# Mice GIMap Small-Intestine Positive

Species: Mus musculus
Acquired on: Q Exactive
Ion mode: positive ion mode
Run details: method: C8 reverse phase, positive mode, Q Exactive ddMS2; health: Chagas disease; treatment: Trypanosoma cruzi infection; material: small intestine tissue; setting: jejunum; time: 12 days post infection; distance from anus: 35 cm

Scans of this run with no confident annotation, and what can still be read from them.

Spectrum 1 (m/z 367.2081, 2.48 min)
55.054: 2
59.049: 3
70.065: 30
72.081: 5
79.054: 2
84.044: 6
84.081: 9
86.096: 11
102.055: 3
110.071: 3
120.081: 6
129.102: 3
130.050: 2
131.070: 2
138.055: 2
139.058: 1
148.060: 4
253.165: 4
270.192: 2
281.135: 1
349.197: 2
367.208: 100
Candidate ion formulas, none certain: C16H27N6O4+ 0.89. Top candidate: [M+H]+ of C16H26N6O4. Assuming C16H27N6O4+: fragment formulas: 86.096 C5H12N+, 84.081 C5H10N+, 84.044 C4H6NO+, 70.065 C4H8N+. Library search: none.

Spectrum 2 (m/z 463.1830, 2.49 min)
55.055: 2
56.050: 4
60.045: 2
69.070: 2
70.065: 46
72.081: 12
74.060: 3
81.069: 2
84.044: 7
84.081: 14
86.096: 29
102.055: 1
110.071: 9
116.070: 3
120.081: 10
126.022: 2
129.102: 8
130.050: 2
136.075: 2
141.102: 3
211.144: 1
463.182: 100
Tentatively Diferuloyl putrescine, COc1cc(C=CC(=O)NCCCCNC(=O)C=Cc2ccc(O)c(OC)c2)ccc1O (C24H28N2O6, [M+Na]+). Likely class: Cinnamic acids and derivatives.
Ranked candidates for C24H28N2O6 [M+Na]+: Diferuloyl putrescine, COc1cc(C=CC(=O)NCCCCNC(=O)C=Cc2ccc(O)c(OC)c2)ccc1O 64% | COc1ccc(C=CC(=O)NCCCCNC(=O)C=Cc2ccc(OC)c(O)c2)cc1O 5% | not listed 31%

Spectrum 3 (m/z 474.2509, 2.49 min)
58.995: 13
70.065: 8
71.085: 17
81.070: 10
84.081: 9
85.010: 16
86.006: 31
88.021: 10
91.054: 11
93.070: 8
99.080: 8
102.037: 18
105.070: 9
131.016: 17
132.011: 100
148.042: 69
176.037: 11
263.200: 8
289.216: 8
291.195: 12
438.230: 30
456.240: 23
Neutral losses: H2O to 456.240, 2 H2O to 438.230. C23H40NO7S+; most likely C23H39NO7S as [M+H]+. No structure assigned.

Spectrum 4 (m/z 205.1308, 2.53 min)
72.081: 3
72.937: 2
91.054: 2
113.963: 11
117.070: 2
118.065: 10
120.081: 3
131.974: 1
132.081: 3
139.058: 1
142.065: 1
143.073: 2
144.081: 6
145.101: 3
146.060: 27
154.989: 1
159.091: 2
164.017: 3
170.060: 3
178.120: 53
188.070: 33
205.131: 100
Neutral losses: HCN to 178.120. Fragments: 178.120 C9H17NNaO+, 132.081 C9H10N+, 120.081 C8H10N+, 118.065 C8H8N+, 91.054 C7H7+, 72.081 C4H10N+. Tentative composition C10H18N2NaO+.

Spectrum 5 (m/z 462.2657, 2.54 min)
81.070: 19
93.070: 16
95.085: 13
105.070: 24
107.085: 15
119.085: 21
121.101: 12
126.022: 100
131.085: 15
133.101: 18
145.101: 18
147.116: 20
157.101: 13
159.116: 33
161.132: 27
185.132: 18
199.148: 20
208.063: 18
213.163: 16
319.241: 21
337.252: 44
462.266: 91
Fragment formulas: 337.252 C24H33O+, 126.022 C2H8NO3S+. Tentative composition C26H40NO4S+. May be an in-source fragment.

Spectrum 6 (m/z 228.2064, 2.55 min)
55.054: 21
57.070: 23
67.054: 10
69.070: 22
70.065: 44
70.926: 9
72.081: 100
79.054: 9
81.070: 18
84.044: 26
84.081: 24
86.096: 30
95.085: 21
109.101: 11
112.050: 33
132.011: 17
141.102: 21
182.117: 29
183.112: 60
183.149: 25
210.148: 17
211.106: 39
Neutral losses: C2H7N to 183.149. The ion is C12H26N3O+. This scan alone may not settle the call.

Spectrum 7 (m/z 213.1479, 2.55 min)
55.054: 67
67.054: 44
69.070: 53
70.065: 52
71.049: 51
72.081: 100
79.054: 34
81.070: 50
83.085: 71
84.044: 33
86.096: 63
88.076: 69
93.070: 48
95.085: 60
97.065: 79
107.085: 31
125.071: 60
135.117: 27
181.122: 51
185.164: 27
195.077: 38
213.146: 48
Neutral losses: CH4O to 181.122. Low-mass fragments fit 97.065 C6H9O+, 95.085 C7H11+, 83.085 C6H11+, 69.070 C5H9+, 55.054 C4H7+. No formula scored well. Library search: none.

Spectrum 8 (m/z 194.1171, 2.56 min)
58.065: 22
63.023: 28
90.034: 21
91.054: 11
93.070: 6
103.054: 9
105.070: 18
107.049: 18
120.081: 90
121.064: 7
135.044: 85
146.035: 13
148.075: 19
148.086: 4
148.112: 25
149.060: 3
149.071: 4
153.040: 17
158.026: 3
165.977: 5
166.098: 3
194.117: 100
Neutral losses: CH2O2 to 148.112, C2H6O to 148.075, C3H9N to 135.044. Fragment formulas: 135.044 C8H7O2+, 120.081 C8H10N+. C11H16NO2+; most likely C11H15NO2 as [M+H]+. No structure assigned.
